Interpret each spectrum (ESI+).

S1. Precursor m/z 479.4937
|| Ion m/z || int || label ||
|| 57.070 || 5 || C4H9+ ||
|| 69.069 || 3 || C5H9+ ||
|| 71.086 || 4 || C5H11+ ||
|| 97.100 || 3 || C7H13+ ||
|| 186.221 || 17 || C12H28N+ ||
|| 187.223 || 7 ||  ||
|| 268.300 || 36 || C18H38N+ ||
|| 269.302 || 9 ||  ||
|| 479.493 || 100 || precursor ||
Result: C31H63N2O+; most likely C31H62N2O as [M+H]+. No structure assigned. This scan alone may not settle the call. Estimated probability 0.83. RT 21.7 min.
Structure candidates for C31H62N2O [M+H]+, most likely first: CCCCCCCCC=CCCCCCCCCNC(=O)NCCCCCCCCCCCC (in silico) 17% | not listed 83%

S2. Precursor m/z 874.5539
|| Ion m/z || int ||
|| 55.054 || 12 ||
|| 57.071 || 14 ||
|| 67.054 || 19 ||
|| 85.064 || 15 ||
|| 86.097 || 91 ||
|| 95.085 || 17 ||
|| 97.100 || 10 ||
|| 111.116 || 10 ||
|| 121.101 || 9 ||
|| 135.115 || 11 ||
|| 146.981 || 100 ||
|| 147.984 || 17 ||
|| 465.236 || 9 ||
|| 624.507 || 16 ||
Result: By mass alone: 95.085 C7H11+, 86.097 C5H12N+, 67.054 C5H7+, 55.054 C4H7+. RT 21.8 min.

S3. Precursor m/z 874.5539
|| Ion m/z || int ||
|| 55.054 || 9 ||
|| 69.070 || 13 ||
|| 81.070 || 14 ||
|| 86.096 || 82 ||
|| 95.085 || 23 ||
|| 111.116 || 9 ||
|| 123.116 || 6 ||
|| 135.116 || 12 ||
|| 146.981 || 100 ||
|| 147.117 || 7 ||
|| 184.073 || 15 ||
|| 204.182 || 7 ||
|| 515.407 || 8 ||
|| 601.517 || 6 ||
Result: By mass alone: 147.117 C11H15+, 86.096 C5H12N+, 81.070 C6H9+, 69.070 C5H9+, 55.054 C4H7+. RT 21.6 min.

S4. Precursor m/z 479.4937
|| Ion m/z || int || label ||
|| 55.054 || 100 || C4H7+ ||
|| 56.057 || 9 ||  ||
|| 57.070 || 90 || C4H9+ ||
|| 69.070 || 89 || C5H9+ ||
|| 71.085 || 28 || C5H11+ ||
|| 83.085 || 59 || C6H11+ ||
|| 85.100 || 10 ||  ||
|| 86.101 || 13 ||  ||
|| 97.063 || 14 ||  ||
|| 97.101 || 38 || C7H13+ ||
|| 111.115 || 16 ||  ||
|| 184.207 || 15 || C12H26N+ ||
|| 186.220 || 38 ||  ||
|| 268.299 || 32 || C18H38N+ ||
Result: C31H63N2O+; most likely C31H62N2O as [M+H]+. No structure assigned. Estimated probability 0.87. RT 21.6 min.
Structure candidates for C31H62N2O [M+H]+, most likely first: CCCCCCCCC=CCCCCCCCCNC(=O)NCCCCCCCCCCCC (in silico) 21% | not listed 79%

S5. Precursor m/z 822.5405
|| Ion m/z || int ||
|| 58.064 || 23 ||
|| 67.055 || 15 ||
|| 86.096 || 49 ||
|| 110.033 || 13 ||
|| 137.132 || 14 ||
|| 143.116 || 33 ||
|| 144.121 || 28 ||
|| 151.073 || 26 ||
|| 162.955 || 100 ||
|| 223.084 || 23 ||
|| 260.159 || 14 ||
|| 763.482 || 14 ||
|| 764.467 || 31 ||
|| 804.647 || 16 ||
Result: By mass alone: 137.132 C10H17+, 86.096 C5H12N+. RT 21.8 min.

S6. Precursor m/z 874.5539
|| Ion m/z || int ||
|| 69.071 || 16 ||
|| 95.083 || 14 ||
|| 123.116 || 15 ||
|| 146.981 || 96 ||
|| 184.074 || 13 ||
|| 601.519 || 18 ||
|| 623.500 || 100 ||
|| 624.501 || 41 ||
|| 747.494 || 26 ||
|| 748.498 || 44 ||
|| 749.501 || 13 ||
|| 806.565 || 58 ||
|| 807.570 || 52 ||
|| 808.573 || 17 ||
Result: Not annotated. RT 21.6 min.

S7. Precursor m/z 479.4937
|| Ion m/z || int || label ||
|| 55.054 || 100 || C4H7+ ||
|| 57.070 || 73 || C4H9+ ||
|| 69.070 || 19 || C5H9+ ||
|| 71.084 || 23 ||  ||
|| 83.086 || 21 || C6H11+ ||
|| 171.027 || 11 ||  ||
|| 296.044 || 11 ||  ||
Result: C31H63N2O+; most likely C31H62N2O as [M+H]+. No structure assigned. Estimated probability 0.86. RT 21.6 min.
Structure candidates for C31H62N2O [M+H]+, most likely first: CCCCCCCCC=CCCCCCCCCNC(=O)NCCCCCCCCCCCC (in silico) 21% | not listed 79%

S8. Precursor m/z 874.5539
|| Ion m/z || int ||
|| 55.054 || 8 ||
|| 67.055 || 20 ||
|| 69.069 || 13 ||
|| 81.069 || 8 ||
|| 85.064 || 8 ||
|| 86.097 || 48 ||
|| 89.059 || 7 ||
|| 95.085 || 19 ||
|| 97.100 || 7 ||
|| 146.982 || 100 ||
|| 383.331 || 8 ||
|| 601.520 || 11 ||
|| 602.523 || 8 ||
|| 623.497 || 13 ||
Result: By mass alone: 95.085 C7H11+, 86.097 C5H12N+, 67.055 C5H7+, 55.054 C4H7+. RT 21.8 min.

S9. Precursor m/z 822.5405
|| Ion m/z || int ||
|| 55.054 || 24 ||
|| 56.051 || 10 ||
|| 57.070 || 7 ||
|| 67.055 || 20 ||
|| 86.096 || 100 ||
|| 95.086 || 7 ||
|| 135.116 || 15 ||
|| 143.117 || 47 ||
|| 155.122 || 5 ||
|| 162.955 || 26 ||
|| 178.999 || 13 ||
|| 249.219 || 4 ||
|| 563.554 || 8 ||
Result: By mass alone: 95.086 C7H11+, 86.096 C5H12N+, 67.055 C5H7+, 57.070 C4H9+, 55.054 C4H7+. RT 21.7 min.

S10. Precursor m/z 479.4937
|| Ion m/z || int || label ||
|| 55.055 || 86 || C4H7+ ||
|| 56.059 || 5 ||  ||
|| 57.070 || 100 || C4H9+ ||
|| 69.070 || 12 || C5H9+ ||
|| 71.085 || 5 || C5H11+ ||
|| 83.086 || 71 || C6H11+ ||
|| 85.101 || 51 || C6H13+ ||
|| 87.044 || 19 ||  ||
|| 97.100 || 63 ||  ||
|| 112.120 || 26 ||  ||
|| 186.224 || 5 ||  ||
|| 268.304 || 8 ||  ||
|| 365.815 || 13 ||  ||
|| 369.122 || 7 ||  ||
Result: C31H63N2O+; most likely C31H62N2O as [M+H]+. No structure assigned. Estimated probability 0.86. RT 21.6 min.
Structure candidates for C31H62N2O [M+H]+, most likely first: CCCCCCCCC=CCCCCCCCCNC(=O)NCCCCCCCCCCCC (in silico) 21% | not listed 79%

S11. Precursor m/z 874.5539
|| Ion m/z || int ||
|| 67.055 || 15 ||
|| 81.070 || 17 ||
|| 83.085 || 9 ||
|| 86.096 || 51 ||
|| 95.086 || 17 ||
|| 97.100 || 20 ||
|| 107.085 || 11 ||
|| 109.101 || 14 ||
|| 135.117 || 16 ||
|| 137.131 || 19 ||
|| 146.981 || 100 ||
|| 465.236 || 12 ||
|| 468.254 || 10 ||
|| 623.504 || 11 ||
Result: By mass alone: 135.117 C10H15+, 109.101 C8H13+, 107.085 C8H11+, 86.096 C5H12N+, 83.085 C6H11+, 81.070 C6H9+. RT 21.6 min.

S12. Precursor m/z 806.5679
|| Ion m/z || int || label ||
|| 83.086 || 1 || C6H11+ ||
|| 86.096 || 4 || C5H12N+ ||
|| 91.051 || 1 ||  ||
|| 146.982 || 7 || C2H5NaO4P+ ||
|| 159.098 || 1 ||  ||
|| 536.400 || 1 ||  ||
|| 601.518 || 1 ||  ||
|| 623.498 || 9 ||  ||
|| 624.503 || 2 ||  ||
|| 747.492 || 12 || C41H73NaO8P+ ||
|| 748.498 || 7 ||  ||
|| 749.499 || 2 ||  ||
|| 750.499 || 1 ||  ||
|| 806.567 || 100 || precursor ||
Result: Tentative composition C44H82NNaO8P+. Estimated probability 0.74. RT 21.7 min.

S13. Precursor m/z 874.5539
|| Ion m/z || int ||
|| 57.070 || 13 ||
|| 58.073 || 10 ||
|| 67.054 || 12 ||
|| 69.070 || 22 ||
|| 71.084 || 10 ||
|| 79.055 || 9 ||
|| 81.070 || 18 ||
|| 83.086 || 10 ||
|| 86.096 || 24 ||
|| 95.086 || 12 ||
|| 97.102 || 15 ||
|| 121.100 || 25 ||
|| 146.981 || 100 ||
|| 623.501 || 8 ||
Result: By mass alone: 97.102 C7H13+, 86.096 C5H12N+, 81.070 C6H9+, 69.070 C5H9+, 67.054 C5H7+, 57.070 C4H9+. RT 21.7 min.

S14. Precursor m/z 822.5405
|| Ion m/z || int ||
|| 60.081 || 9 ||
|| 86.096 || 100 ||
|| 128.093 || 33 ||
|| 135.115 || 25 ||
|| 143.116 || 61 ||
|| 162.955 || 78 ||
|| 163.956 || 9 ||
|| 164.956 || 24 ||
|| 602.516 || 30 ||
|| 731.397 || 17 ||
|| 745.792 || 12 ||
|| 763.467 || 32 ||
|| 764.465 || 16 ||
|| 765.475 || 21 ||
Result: Neutral losses: C3H9N to 763.467. By mass alone: 86.096 C5H12N+, 60.081 C3H10N+. RT 21.8 min.

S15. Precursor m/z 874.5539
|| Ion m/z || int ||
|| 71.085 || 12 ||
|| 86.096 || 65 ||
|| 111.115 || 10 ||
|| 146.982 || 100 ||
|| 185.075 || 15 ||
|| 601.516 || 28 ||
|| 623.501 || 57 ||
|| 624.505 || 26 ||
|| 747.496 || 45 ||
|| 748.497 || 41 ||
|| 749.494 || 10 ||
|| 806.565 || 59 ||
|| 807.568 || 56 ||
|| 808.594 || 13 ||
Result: By mass alone: 86.096 C5H12N+, 71.085 C5H11+. RT 21.7 min.

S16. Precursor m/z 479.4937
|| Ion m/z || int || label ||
|| 57.071 || 2 || C4H9+ ||
|| 81.070 || 2 || C6H9+ ||
|| 83.085 || 4 || C6H11+ ||
|| 95.086 || 3 || C7H11+ ||
|| 97.101 || 2 || C7H13+ ||
|| 109.102 || 2 || C8H13+ ||
|| 125.098 || 3 ||  ||
|| 186.221 || 17 || C12H28N+ ||
|| 187.226 || 11 ||  ||
|| 188.227 || 2 ||  ||
|| 268.300 || 36 || C18H38N+ ||
|| 269.301 || 10 ||  ||
|| 283.172 || 2 ||  ||
|| 479.493 || 100 || precursor ||
Result: C31H63N2O+; most likely C31H62N2O as [M+H]+. No structure assigned. This scan alone may not settle the call. Estimated probability 0.83. RT 21.6 min.
Structure candidates for C31H62N2O [M+H]+, most likely first: CCCCCCCCC=CCCCCCCCCNC(=O)NCCCCCCCCCCCC (in silico) 17% | not listed 83%

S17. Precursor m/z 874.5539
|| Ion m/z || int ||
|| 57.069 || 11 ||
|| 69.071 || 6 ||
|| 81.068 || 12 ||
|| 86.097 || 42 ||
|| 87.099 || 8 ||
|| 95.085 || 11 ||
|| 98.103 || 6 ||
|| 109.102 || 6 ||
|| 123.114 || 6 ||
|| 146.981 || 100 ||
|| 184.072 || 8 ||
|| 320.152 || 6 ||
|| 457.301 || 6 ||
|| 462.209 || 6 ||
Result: By mass alone: 95.085 C7H11+, 86.097 C5H12N+. RT 21.7 min.

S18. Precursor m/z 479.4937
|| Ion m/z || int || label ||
|| 55.054 || 64 || C4H7+ ||
|| 56.057 || 9 ||  ||
|| 57.070 || 100 || C4H9+ ||
|| 69.069 || 30 || C5H9+ ||
|| 70.074 || 4 ||  ||
|| 71.086 || 42 || C5H11+ ||
|| 83.086 || 18 || C6H11+ ||
|| 85.103 || 7 ||  ||
|| 97.100 || 9 ||  ||
|| 310.254 || 3 ||  ||
|| 391.156 || 4 ||  ||
Result: C31H63N2O+; most likely C31H62N2O as [M+H]+. No structure assigned. Estimated probability 0.88. RT 21.8 min.
Structure candidates for C31H62N2O [M+H]+, most likely first: CCCCCCCCC=CCCCCCCCCNC(=O)NCCCCCCCCCCCC (in silico) 21% | not listed 79%

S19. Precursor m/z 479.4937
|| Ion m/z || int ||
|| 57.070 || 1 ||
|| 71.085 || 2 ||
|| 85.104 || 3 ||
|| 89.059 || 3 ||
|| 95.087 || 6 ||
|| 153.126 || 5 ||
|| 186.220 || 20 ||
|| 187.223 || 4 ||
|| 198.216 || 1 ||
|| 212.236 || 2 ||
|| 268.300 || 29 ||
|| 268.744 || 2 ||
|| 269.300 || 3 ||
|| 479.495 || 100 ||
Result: Tentative composition C31H63N2O+. This scan alone may not settle the call. RT 21.8 min.

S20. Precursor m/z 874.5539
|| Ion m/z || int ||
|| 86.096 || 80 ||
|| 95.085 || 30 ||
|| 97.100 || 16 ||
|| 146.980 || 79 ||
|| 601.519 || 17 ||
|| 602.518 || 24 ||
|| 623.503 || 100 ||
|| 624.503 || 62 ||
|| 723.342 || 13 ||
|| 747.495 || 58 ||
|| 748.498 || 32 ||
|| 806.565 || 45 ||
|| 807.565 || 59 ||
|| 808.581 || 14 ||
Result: By mass alone: 86.096 C5H12N+. RT 21.8 min.

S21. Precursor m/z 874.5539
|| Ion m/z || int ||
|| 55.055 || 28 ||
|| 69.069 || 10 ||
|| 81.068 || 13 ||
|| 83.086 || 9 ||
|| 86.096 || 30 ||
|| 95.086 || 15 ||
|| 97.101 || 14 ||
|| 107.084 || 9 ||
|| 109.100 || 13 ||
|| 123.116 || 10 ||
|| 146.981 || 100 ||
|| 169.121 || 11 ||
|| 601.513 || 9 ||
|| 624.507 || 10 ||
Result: By mass alone: 97.101 C7H13+, 95.086 C7H11+, 55.055 C4H7+. RT 21.8 min.

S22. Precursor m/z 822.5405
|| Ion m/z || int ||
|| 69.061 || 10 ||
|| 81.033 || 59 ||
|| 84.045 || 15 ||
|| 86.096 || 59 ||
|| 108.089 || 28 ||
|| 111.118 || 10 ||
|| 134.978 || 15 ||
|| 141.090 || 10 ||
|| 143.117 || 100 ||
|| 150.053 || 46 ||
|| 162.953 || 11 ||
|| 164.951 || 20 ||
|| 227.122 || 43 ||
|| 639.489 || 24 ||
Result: By mass alone: 84.045 C4H6NO+, 81.033 C5H5O+. RT 21.8 min.

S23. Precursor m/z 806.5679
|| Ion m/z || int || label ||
|| 71.086 || 1 || C5H11+ ||
|| 86.096 || 3 || C5H12N+ ||
|| 146.982 || 8 || C2H5NaO4P+ ||
|| 507.359 || 1 ||  ||
|| 601.518 || 2 ||  ||
|| 602.523 || 1 ||  ||
|| 623.500 || 8 ||  ||
|| 624.505 || 2 ||  ||
|| 747.492 || 13 || C41H73NaO8P+ ||
|| 748.497 || 8 ||  ||
|| 749.504 || 1 ||  ||
|| 750.503 || 1 ||  ||
|| 777.584 || 1 ||  ||
|| 806.566 || 100 || precursor ||
Result: Tentative composition C44H82NNaO8P+. Likely class: Glycerophospholipids. Estimated probability 0.74. RT 21.6 min.

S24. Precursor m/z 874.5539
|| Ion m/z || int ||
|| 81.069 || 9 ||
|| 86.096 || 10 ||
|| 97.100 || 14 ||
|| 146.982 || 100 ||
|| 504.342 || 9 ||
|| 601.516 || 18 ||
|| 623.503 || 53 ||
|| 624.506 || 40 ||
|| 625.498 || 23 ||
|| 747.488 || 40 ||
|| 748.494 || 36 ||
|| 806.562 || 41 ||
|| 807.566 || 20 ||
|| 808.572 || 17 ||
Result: By mass alone: 86.096 C5H12N+. RT 21.8 min.

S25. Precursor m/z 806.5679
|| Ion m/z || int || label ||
|| 55.054 || 18 || C4H7+ ||
|| 57.071 || 10 || C4H9+ ||
|| 67.054 || 16 || C5H7+ ||
|| 69.070 || 25 || C5H9+ ||
|| 71.073 || 13 ||  ||
|| 81.070 || 29 || C6H9+ ||
|| 83.085 || 17 || C6H11+ ||
|| 86.097 || 59 || C5H12N+ ||
|| 93.069 || 9 ||  ||
|| 95.086 || 19 || C7H11+ ||
|| 109.101 || 11 || C8H13+ ||
|| 121.100 || 10 ||  ||
|| 146.981 || 100 || C2H5NaO4P+ ||
|| 147.985 || 9 ||  ||
Result: C44H82NNaO8P+; most likely C44H82NO8P as [M+Na]+. No structure assigned. Likely class: Glycerophospholipids. Estimated probability 0.76. RT 21.7 min.

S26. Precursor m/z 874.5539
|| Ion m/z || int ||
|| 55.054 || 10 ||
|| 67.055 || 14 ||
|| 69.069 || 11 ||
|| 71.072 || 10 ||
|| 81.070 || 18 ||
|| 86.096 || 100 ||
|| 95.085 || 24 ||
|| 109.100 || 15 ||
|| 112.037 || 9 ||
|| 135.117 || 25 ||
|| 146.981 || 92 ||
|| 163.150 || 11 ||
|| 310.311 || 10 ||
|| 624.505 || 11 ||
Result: By mass alone: 135.117 C10H15+, 81.070 C6H9+, 69.069 C5H9+, 67.055 C5H7+, 55.054 C4H7+. RT 21.7 min.

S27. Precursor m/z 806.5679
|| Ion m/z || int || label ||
|| 86.096 || 8 || C5H12N+ ||
|| 95.084 || 1 ||  ||
|| 139.111 || 1 ||  ||
|| 146.981 || 7 || C2H5NaO4P+ ||
|| 468.255 || 1 ||  ||
|| 483.240 || 1 ||  ||
|| 601.519 || 2 || C39H69O4+ ||
|| 623.500 || 7 ||  ||
|| 624.505 || 2 ||  ||
|| 625.499 || 1 ||  ||
|| 747.492 || 18 || C41H73NaO8P+ ||
|| 748.498 || 5 ||  ||
|| 749.503 || 1 ||  ||
|| 806.567 || 100 || precursor ||
Result: Tentative composition C44H82NNaO8P+. Estimated probability 0.74. RT 21.7 min.

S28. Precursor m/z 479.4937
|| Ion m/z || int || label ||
|| 55.055 || 51 || C4H7+ ||
|| 57.070 || 100 || C4H9+ ||
|| 67.054 || 6 || C5H7+ ||
|| 69.070 || 66 || C5H9+ ||
|| 71.087 || 37 ||  ||
|| 83.086 || 47 || C6H11+ ||
|| 85.100 || 30 ||  ||
|| 97.100 || 5 || C7H13+ ||
|| 184.205 || 4 ||  ||
|| 268.298 || 24 ||  ||
|| 269.304 || 7 ||  ||
|| 293.043 || 6 ||  ||
|| 294.044 || 4 ||  ||
|| 479.487 || 8 ||  ||
Result: C31H63N2O+; most likely C31H62N2O as [M+H]+. No structure assigned. This scan alone may not settle the call. Estimated probability 0.88. RT 21.8 min.
Structure candidates for C31H62N2O [M+H]+, most likely first: CCCCCCCCC=CCCCCCCCCNC(=O)NCCCCCCCCCCCC (in silico) 15% | not listed 85%

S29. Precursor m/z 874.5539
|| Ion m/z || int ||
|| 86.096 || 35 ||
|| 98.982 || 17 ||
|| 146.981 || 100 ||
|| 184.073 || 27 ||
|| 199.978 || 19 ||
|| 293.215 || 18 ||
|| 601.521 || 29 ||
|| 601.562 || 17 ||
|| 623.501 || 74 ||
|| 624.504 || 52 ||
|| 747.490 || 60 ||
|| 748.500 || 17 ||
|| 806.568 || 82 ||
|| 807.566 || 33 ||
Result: By mass alone: 86.096 C5H12N+. RT 21.8 min.

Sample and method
Species: Tolypocladium inflatum
Mass spectrometer: 6545 Q-TOF LC/MS
Study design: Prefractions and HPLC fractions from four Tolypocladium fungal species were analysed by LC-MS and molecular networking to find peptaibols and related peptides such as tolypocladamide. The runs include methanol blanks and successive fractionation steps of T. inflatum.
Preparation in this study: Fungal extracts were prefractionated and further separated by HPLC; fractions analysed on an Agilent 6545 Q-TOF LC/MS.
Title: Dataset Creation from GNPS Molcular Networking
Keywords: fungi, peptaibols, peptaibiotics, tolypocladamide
